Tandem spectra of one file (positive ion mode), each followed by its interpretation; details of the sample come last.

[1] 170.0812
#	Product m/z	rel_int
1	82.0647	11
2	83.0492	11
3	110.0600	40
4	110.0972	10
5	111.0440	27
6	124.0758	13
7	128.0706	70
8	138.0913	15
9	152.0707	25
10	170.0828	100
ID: Composition C8H12NO3+; not identified further. This scan alone may not settle the call. Estimated probability 0.98. Elutes at 56 s.
Annotated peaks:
82.0647: C5H8N+
83.0492: C5H7O+
110.0600: C6H8NO+
111.0440: C6H7O2+
124.0758: C7H10NO+
128.0706: C6H10NO2+
152.0707: C8H10NO2+
170.0828: C8H12NO3+ (precursor)

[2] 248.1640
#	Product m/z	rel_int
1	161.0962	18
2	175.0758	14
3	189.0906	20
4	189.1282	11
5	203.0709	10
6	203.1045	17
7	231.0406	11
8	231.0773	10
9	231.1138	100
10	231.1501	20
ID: Mass differences fit C3H9N to 189.0906. Elutes at 129 s.

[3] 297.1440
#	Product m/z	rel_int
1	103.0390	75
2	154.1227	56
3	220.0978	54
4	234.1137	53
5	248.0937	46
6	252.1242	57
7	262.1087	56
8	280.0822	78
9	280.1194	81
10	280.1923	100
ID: Fragments with one fitting formula: 154.1227 C9H16NO+, 103.0390 C4H7O3+. Elutes at 178 s.

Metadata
Source given for the study: environmental samples
Instrument: Q Exactive
Preparation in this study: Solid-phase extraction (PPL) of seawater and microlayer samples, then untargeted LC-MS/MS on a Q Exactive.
Extract: solid-phase extraction (PPL)
Material: total organic matter
Setting: seaspray mesocosm
Study: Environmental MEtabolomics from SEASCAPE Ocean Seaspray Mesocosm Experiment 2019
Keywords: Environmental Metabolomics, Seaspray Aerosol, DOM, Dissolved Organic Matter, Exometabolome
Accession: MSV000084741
